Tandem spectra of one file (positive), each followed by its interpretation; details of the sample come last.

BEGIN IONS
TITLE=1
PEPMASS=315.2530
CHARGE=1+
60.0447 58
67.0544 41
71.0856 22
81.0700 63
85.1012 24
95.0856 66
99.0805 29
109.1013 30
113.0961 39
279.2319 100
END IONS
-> A weak lead: FA 18:1;O2, C18H34O4, [M+H]+. Elutes at 349 s.
Peaks: 279.2319: C18H31O2+; 113.0961: C7H13O+; 109.1013: C8H13+; 99.0805: C6H11O+; 95.0856: C7H11+; 85.1012: C6H13+; 81.0700: C6H9+; 71.0856: C5H11+; 67.0544: C5H7+

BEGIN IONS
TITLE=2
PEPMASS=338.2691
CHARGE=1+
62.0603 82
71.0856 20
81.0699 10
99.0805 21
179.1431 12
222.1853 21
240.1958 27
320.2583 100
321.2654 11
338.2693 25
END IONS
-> Likely the lipid NAE 18:3;O (C20H35NO3, [M+H]+). Elutes at 349 s.
Peaks: 338.2693: C20H36NO3+ (precursor); 321.2654: C20H35NO2+•; 320.2583: C20H34NO2+; 240.1958: C14H26NO2+; 222.1853: C14H24NO+; 179.1431: C12H19O+; 99.0805: C6H11O+; 81.0699: C6H9+; 71.0856: C5H11+; 62.0603: C2H8NO+

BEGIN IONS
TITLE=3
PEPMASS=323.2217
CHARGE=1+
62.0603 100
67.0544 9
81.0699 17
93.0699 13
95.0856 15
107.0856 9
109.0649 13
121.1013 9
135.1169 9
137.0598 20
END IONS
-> The ion is C19H31O4+. This scan alone may not settle the call. Much of the strong signal is not assigned to this ion. Elutes at 351 s.

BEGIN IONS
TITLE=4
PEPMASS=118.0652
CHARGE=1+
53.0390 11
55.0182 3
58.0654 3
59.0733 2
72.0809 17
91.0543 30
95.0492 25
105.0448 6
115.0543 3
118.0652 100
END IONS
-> Ion formula probably C8H8N+. Elutes at 351 s.

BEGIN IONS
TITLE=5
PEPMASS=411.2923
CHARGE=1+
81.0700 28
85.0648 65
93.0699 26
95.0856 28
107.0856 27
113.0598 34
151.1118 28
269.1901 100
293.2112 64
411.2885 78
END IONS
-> By mass alone: 151.1118 C10H15O+, 113.0598 C6H9O2+, 107.0856 C8H11+, 95.0856 C7H11+, 93.0699 C7H9+, 85.0648 C5H9O+, 81.0700 C6H9+. No confident formula. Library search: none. Elutes at 358 s.

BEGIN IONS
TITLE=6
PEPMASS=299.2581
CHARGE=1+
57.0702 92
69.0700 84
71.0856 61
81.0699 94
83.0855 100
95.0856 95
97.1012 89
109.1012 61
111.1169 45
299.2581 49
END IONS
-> Likely formula C18H34O3 ([M+H]+, ion C18H35O3+). Likely class: Fatty Acyls. Elutes at 362 s.
Peaks: 299.2581: C18H35O3+ (precursor); 111.1169: C8H15+; 109.1012: C8H13+; 97.1012: C7H13+; 95.0856: C7H11+; 83.0855: C6H11+; 81.0699: C6H9+; 71.0856: C5H11+; 69.0700: C5H9+; 57.0702: C4H9+
Possible structures for C18H34O3 [M+H]+ (probability): 9-Oxooctadecanoic acid, CCCCCCCCCC(=O)CCCCCCCC(=O)O 0.46; 10-Oxooctadecanoic acid, CCCCCCCCC(=O)CCCCCCCCC(=O)O 0.05; FA 18:1+1O, CCCCCCCCC1OC1CCCCCCCC(=O)O 0.04; something else 0.45

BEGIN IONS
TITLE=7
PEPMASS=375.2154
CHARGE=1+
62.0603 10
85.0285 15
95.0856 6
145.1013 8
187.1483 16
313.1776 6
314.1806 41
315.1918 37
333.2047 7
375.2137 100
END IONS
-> Mass differences fit C2H2O to 333.2047. By mass alone: 145.1013 C11H13+, 95.0856 C7H11+, 85.0285 C4H5O2+, 62.0603 C2H8NO+. No confident formula. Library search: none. Elutes at 367 s.

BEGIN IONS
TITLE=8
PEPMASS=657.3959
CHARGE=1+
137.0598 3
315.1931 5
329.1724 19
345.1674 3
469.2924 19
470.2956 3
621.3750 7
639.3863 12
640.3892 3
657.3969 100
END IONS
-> Ion formula probably C36H58NaO9+. This scan alone may not settle the call. Elutes at 383 s.
Peaks: 657.3969: C36H58NaO9+ (precursor); 639.3863: C36H56NaO8+; 469.2924: C27H42NaO5+; 345.1674: C18H26NaO5+; 329.1724: C18H26NaO4+; 315.1931: C18H28NaO3+; 137.0598: C8H9O2+

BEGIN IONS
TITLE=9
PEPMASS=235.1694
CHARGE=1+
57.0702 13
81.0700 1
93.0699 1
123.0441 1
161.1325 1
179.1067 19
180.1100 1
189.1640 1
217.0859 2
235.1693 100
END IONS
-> [M+H]+ of C15H22O2, probably 3,5-Ditert-butyl-4-hydroxybenzaldehyde, CC(C)(C)c1cc(C=O)cc(C(C)(C)C)c1O. Elutes at 388 s.
Peaks: 235.1693: C15H23O2+ (precursor); 189.1640: C14H21+; 179.1067: C11H15O2+ (*c1cc(C=O)cc(C(C)(C)C)c1O); 161.1325: C12H17+; 123.0441: C7H7O2+; 93.0699: C7H9+; 81.0700: C6H9+; 57.0702: C4H9+ (*C(C)(C)C)
Possible structures for C15H22O2 [M+H]+ (probability): 3,5-Ditert-butyl-4-hydroxybenzaldehyde, CC(C)(C)c1cc(C=O)cc(C(C)(C)C)c1O 0.86; 3,5-Di-tert-butylsalicylaldehyde, CC(C)(C)c1cc(C=O)c(O)c(C(C)(C)C)c1 0.06; something else 0.08

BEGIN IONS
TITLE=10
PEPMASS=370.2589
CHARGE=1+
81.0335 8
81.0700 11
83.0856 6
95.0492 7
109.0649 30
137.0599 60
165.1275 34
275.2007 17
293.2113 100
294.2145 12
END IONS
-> Likely formula C20H32O5 ([M+NH4]+, ion C20H36NO5+). Elutes at 389 s.
Peaks: 293.2113: C18H29O3+; 275.2007: C18H27O2+; 165.1275: C11H17O+; 137.0599: C8H9O2+; 109.0649: C7H9O+; 95.0492: C6H7O+; 83.0856: C6H11+; 81.0700: C6H9+; 81.0335: C5H5O+

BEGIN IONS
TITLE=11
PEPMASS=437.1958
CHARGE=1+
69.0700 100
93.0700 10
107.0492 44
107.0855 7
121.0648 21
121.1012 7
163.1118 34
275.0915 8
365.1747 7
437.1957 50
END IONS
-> Ion formula probably C26H29O6+. Elutes at 389 s.
Peaks: 437.1957: C26H29O6+ (precursor); 365.1747: C23H25O4+; 275.0915: C15H15O5+; 163.1118: C11H15O+; 121.0648: C8H9O+; 107.0855: C8H11+; 107.0492: C7H7O+; 93.0700: C7H9+; 69.0700: C5H9+

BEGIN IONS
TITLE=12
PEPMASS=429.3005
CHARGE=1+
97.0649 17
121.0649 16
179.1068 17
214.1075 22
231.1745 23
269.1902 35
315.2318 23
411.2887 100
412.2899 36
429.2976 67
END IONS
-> By mass alone: 121.0649 C8H9O+, 97.0649 C6H9O+. No confident formula. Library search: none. Elutes at 393 s.

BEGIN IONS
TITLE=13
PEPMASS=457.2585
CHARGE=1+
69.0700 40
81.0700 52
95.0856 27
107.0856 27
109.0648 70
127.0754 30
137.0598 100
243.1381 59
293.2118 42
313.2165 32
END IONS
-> Ion formula probably C27H37O6+. Elutes at 396 s.
Peaks: 313.2165: C21H29O2+; 293.2118: C18H29O3+; 243.1381: C16H19O2+; 137.0598: C8H9O2+; 127.0754: C7H11O2+; 109.0648: C7H9O+; 107.0856: C8H11+; 95.0856: C7H11+; 81.0700: C6H9+; 69.0700: C5H9+

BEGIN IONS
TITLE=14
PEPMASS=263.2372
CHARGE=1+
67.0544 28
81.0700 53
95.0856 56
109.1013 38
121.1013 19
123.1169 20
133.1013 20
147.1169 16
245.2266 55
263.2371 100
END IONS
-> The ion is C18H31O+. Elutes at 403 s.
Peaks: 263.2371: C18H31O+ (precursor); 245.2266: C18H29+; 147.1169: C11H15+; 123.1169: C9H15+; 109.1013: C8H13+; 95.0856: C7H11+; 81.0700: C6H9+; 67.0544: C5H7+

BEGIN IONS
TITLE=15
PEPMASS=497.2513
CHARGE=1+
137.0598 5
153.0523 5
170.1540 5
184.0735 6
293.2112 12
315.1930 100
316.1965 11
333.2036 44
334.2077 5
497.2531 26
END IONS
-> Likely formula C27H38O7 ([M+Na]+, ion C27H38NaO7+). Elutes at 406 s.
Peaks: 497.2531: C27H38NaO7+ (precursor); 333.2036: C18H30NaO4+; 315.1930: C18H28NaO3+; 293.2112: C18H29O3+; 153.0523: C6H10NaO3+; 137.0598: C8H9O2+

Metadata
Source: Alternaria
Mass spectrometer: Q Exactive
Preparation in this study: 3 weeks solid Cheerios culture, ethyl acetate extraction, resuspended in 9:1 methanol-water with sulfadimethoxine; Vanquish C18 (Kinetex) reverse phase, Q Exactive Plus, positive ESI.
Material: fungal culture extract
Method: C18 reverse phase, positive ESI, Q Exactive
Time: 3 weeks
Extract: ethyl acetate
Project: Chemical and Genetic Fungal Diversity
Keywords: LCMS, ALTERNARIA
Accession: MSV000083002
